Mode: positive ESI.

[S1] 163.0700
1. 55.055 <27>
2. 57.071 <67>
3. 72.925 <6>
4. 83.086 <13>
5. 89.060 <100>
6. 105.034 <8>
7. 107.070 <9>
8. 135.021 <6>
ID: By mass alone: 107.070 C4H11O3+, 89.060 C4H9O2+. tR 802 s.

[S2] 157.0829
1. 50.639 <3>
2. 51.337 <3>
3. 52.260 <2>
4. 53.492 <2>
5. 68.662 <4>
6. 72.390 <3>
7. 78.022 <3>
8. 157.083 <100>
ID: Ion formula C6H14NaO3+; adduct and structure open. Another ion of the same compound would help confirm this. tR 803 s.

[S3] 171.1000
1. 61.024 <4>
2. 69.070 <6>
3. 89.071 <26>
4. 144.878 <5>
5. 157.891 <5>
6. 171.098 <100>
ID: By mass alone: 69.070 C5H9+. tR 806 s.

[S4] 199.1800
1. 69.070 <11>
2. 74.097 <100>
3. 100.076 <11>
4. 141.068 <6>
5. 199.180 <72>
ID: C11H23N2O+; most likely C11H22N2O as [M+H]+. No structure assigned. Confidence 0.89. tR 808 s.
Assigned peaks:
  69.070 = C5H9+ loss of C6H14N2O
  74.097 = C4H12N+ loss of C7H11NO
  100.076 = C5H10NO+ loss of C6H13N
  199.180 = precursor
Possible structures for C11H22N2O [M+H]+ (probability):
  0.22 3-cyclohexyl-1,1-diethylurea, CCN(CC)C(=O)NC1CCCCC1
  0.78 none of these

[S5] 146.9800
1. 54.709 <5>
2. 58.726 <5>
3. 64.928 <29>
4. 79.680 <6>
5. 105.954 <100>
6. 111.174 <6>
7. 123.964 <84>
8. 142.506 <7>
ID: Likely inorganic or metal-containing ion. Confidence 0.80. tR 810 s.

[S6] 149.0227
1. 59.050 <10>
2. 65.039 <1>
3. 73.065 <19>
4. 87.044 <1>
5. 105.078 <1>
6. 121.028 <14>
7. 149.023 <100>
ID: Ion formula C8H5O3+; adduct and structure open. tR 811 s.

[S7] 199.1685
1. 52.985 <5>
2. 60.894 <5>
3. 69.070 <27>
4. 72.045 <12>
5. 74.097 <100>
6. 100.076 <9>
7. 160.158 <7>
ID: Ion formula C12H23O2+; adduct and structure open. This scan alone may not settle the call. Much of the strong signal is not assigned to this ion. tR 817 s.

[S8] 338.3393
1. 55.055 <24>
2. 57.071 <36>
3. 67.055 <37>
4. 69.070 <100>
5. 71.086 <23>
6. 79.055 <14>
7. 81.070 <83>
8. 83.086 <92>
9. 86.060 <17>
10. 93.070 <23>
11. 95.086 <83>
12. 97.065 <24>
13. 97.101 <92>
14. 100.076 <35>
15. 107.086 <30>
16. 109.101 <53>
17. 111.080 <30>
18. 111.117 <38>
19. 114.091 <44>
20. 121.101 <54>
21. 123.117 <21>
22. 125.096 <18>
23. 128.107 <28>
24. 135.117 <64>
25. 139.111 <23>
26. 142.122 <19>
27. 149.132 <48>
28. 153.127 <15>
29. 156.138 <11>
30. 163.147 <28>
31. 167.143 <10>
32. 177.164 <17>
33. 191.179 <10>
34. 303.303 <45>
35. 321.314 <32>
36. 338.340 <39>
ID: C22H44NO+; most likely C22H43NO as [M+H]+. No structure assigned. Class: Fatty Acyls. Confidence 0.96. tR 817 s.
Assigned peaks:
  55.055 = C4H7+
  57.071 = C4H9+
  67.055 = C5H7+
  69.070 = C5H9+
  71.086 = C5H11+
  79.055 = C6H7+
  81.070 = C6H9+
  83.086 = C6H11+
  86.060 = C4H8NO+
  93.070 = C7H9+
  95.086 = C7H11+
  97.065 = C6H9O+
  97.101 = C7H13+
  100.076 = C5H10NO+
  107.086 = C8H11+
  109.101 = C8H13+
  111.080 = C7H11O+
  111.117 = C8H15+
  114.091 = C6H12NO+
  121.101 = C9H13+
  123.117 = C9H15+
  125.096 = C8H13O+
  128.107 = C7H14NO+
  135.117 = C10H15+
  139.111 = C9H15O+ loss of C13H29N
  142.122 = C8H16NO+ loss of C14H28
  149.132 = C11H17+ loss of C11H27NO
  153.127 = C10H17O+ loss of C12H27N
  156.138 = C9H18NO+ loss of C13H26
  163.147 = C12H19+ loss of C10H25NO
  167.143 = C11H19O+ loss of C11H25N
  177.164 = C13H21+ loss of C9H23NO
  303.303 = C22H39+ loss of H2O + NH3
  321.314 = C22H41O+ loss of NH3
  338.340 = precursor

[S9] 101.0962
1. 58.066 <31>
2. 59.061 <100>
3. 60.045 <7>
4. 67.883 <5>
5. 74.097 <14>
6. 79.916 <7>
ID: Ion formula probably C6H13O+. This scan alone may not settle the call. Much of the strong signal is not assigned to this ion. tR 821 s.

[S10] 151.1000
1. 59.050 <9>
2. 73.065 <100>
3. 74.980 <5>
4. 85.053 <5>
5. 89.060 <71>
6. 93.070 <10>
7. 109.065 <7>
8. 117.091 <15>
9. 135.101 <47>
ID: By mass alone: 93.070 C7H9+. tR 823 s.

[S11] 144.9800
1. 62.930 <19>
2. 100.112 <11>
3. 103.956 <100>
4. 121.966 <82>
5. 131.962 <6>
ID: Likely inorganic or metal-containing ion. Confidence 0.80. tR 824 s.

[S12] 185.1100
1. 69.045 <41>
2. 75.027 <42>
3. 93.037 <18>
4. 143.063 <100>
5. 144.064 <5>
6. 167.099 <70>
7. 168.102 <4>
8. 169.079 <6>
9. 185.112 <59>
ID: Neutral losses: H2O to 167.099, C3H6 to 143.063. By mass alone: 69.045 C3H5N2+. tR 825 s.

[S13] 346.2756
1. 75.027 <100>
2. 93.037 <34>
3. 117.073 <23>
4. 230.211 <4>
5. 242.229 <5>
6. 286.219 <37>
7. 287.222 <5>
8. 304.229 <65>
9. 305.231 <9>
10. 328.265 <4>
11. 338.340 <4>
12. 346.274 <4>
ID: Neutral losses: C3H6 to 304.229. Formula candidates: C19H40NO2S+ (77% of fragment height). tR 826 s.

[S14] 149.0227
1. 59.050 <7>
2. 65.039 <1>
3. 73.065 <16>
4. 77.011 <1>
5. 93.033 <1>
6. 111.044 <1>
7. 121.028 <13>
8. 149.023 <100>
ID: Ion formula C8H5O3+; adduct and structure open. May be an in-source fragment. tR 832 s.

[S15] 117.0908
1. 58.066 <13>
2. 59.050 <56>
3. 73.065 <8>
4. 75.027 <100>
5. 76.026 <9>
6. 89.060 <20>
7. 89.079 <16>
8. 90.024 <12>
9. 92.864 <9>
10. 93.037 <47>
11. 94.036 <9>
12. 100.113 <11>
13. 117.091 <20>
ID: Ion formula C6H13O2+; adduct and structure open. This scan alone may not settle the call. Much of the strong signal is not assigned to this ion. tR 832 s.

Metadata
Organisms in the study include: Bacteria, Fungi
Acquired on: Q Exactive Plus
Study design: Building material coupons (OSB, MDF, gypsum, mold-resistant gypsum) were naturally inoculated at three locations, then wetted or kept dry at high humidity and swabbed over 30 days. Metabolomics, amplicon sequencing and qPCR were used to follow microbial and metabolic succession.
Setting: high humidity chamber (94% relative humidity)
Material: building material coupon swab
Dataset: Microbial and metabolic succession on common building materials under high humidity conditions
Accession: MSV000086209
